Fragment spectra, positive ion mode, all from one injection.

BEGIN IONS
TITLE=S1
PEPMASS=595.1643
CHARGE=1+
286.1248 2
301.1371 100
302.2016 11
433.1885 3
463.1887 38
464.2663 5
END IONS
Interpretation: Ion formula probably C27H31O15+. This scan alone may not settle the call. Some main peaks are unassigned, so the spectrum may be mixed. It comes off at 46.4 min. CE 35.

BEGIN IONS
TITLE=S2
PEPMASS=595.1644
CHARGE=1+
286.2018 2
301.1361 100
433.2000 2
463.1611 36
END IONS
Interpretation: Ion formula probably C27H31O15+. This scan alone may not settle the call. Some main peaks are unassigned, so the spectrum may be mixed. It comes off at 46.4 min. CE 35.

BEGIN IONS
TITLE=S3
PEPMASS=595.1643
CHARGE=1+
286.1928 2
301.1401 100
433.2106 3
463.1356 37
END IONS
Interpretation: The ion is C27H31O15+. This scan alone may not settle the call. Some main peaks are unassigned, so the spectrum may be mixed. It comes off at 46.3 min. CE 35.

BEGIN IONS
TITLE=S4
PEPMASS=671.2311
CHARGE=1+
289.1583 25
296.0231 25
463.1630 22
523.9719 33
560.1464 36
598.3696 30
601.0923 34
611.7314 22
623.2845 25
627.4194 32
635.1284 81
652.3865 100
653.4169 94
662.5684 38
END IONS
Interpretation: Ion formula probably C32H40NaO14+. Some main peaks are unassigned, so the spectrum may be mixed. It comes off at 46.3 min. CE 35.

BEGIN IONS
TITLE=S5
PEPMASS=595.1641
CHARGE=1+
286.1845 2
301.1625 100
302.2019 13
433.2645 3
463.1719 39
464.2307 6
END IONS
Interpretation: Ion formula probably C27H31O15+. This scan alone may not settle the call. It comes off at 46.3 min. CE 35.

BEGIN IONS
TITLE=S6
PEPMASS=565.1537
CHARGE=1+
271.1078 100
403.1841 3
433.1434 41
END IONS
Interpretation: Ion formula probably C26H29O14+. This scan alone may not settle the call. Some main peaks are unassigned, so the spectrum may be mixed. It comes off at 46.3 min. CE 35.

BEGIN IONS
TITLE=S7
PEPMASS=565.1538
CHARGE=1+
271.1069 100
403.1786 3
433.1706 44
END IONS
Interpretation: Ion formula probably C26H29O14+. This scan alone may not settle the call. Some main peaks are unassigned, so the spectrum may be mixed. It comes off at 46.4 min. CE 35.

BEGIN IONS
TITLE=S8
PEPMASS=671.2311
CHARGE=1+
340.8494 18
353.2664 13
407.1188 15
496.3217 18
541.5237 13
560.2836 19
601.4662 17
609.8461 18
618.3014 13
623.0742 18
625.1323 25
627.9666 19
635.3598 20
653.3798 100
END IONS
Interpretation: Ion formula probably C32H40NaO14+. Some main peaks are unassigned, so the spectrum may be mixed. It comes off at 46.4 min. CE 35.

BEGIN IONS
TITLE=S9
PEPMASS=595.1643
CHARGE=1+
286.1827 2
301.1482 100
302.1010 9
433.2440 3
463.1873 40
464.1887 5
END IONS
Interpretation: Ion formula probably C27H31O15+. This scan alone may not settle the call. It comes off at 46.6 min. CE 35.

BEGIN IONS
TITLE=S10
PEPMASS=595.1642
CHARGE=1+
286.1675 2
301.1581 100 C22H21O+
302.1877 12 C19H26O3+•
433.2166 3
463.1601 37 C23H27O10+
464.2621 7
END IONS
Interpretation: Ion formula probably C27H31O15+. This scan alone may not settle the call. Estimated probability 0.90. It comes off at 46.3 min. CE 35.

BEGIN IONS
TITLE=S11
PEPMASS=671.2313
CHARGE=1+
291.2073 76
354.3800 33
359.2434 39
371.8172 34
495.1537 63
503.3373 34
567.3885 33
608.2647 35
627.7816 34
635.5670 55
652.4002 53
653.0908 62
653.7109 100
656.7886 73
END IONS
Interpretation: Ion formula probably C32H40NaO14+. Some main peaks are unassigned, so the spectrum may be mixed. It comes off at 46.3 min. CE 35.

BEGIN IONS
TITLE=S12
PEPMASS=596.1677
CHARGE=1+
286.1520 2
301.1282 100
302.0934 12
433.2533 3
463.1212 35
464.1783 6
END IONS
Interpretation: Ion formula probably C27H31O15+. What was isolated is the M+1 isotope of that ion. Estimated probability 0.83. It comes off at 46.3 min. CE 35.

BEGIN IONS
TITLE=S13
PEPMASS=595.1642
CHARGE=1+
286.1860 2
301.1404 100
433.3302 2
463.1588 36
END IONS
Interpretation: Ion formula probably C27H31O15+. This scan alone may not settle the call. Some main peaks are unassigned, so the spectrum may be mixed. It comes off at 46.3 min. CE 35.

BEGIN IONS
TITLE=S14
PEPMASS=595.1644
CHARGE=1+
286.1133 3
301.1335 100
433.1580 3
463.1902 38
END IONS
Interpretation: The ion is C27H31O15+. This scan alone may not settle the call. Some main peaks are unassigned, so the spectrum may be mixed. It comes off at 46.5 min. CE 35.

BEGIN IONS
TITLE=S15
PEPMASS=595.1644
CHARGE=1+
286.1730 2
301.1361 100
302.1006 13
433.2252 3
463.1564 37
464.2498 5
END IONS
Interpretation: Ion formula probably C27H31O15+. This scan alone may not settle the call. Some main peaks are unassigned, so the spectrum may be mixed. It comes off at 46.4 min. CE 35.

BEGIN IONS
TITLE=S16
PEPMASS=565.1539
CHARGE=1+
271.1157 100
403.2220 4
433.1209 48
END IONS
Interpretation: Ion formula probably C26H29O14+. This scan alone may not settle the call. It comes off at 46.4 min. CE 35.

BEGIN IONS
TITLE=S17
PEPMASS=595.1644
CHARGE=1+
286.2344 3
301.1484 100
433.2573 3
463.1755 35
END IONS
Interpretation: The ion is C27H31O15+. This scan alone may not settle the call. It comes off at 46.3 min. CE 35.

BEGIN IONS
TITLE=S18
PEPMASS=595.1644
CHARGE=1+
286.2058 2
301.1212 100 C21H17O2+
302.1437 11
433.3067 3
463.1830 39
464.1624 6
END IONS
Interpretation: The ion is C27H31O15+. This scan alone may not settle the call. Estimated probability 0.90. It comes off at 46.5 min. CE 35.

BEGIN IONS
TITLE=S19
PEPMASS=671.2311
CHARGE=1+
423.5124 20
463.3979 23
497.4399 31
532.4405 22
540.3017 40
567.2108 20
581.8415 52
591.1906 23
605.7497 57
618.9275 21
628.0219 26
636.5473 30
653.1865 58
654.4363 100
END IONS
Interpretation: Ion formula probably C32H40NaO14+. Some main peaks are unassigned, so the spectrum may be mixed. It comes off at 46.4 min. CE 35.

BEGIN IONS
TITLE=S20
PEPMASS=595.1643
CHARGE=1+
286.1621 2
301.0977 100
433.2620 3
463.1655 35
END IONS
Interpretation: Ion formula probably C27H31O15+. This scan alone may not settle the call. Some main peaks are unassigned, so the spectrum may be mixed. It comes off at 46.4 min. CE 35.

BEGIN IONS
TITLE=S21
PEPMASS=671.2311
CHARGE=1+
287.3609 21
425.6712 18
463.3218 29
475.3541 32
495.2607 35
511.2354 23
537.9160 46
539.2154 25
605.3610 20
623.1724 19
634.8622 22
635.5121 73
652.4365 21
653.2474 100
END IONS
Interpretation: Ion formula probably C32H40NaO14+. Some main peaks are unassigned, so the spectrum may be mixed. It comes off at 46.3 min. CE 35.

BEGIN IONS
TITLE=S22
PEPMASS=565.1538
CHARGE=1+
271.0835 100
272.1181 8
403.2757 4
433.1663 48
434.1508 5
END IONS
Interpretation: Ion formula probably C26H29O14+. This scan alone may not settle the call. It comes off at 46.3 min. CE 35.

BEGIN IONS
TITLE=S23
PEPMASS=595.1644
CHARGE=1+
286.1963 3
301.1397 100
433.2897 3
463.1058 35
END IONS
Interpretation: Ion formula probably C27H31O15+. This scan alone may not settle the call. Some main peaks are unassigned, so the spectrum may be mixed. It comes off at 46.4 min. CE 35.

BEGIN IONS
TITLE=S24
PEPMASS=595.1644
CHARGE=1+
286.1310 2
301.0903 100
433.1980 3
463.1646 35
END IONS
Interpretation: Ion formula probably C27H31O15+. This scan alone may not settle the call. It comes off at 46.5 min. CE 35.

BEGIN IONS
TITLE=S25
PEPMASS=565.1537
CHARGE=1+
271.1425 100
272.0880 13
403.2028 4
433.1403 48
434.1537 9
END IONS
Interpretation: Ion formula probably C26H29O14+. This scan alone may not settle the call. Some main peaks are unassigned, so the spectrum may be mixed. It comes off at 46.3 min. CE 35.

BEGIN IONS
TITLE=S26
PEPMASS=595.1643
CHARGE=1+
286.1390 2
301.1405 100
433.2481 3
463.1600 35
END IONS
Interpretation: Ion formula probably C27H31O15+. This scan alone may not settle the call. It comes off at 46.5 min. CE 35.

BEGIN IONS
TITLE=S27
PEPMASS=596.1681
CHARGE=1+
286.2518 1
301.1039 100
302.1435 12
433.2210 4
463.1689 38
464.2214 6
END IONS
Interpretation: Ion formula probably C27H31O15+. What was isolated is the M+1 isotope of that ion. It comes off at 46.4 min. CE 35.

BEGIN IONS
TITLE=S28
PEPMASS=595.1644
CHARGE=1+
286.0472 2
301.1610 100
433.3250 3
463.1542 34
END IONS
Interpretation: Ion formula probably C27H31O15+. This scan alone may not settle the call. It comes off at 46.5 min. CE 35.

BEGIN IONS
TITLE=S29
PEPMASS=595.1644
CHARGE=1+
286.1091 2
301.1433 100 C18H21O4+
302.1259 11
433.2187 3
463.1387 39 C26H23O8+
464.2010 6
END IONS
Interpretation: The ion is C27H31O15+. This scan alone may not settle the call. Estimated probability 0.90. It comes off at 46.5 min. CE 35.

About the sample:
Listed for the study as a whole: Petroselinum crispum, blank sample
MS platform: LTQ-FT (Thermo Fisher Scientific)
This injection: tissue: root; cultivar: Paramount; organism: Petroselinum crispum; treatment: cultivation shelf grown, 15N labeled
Project: LC-MS analysis of parsley
Repository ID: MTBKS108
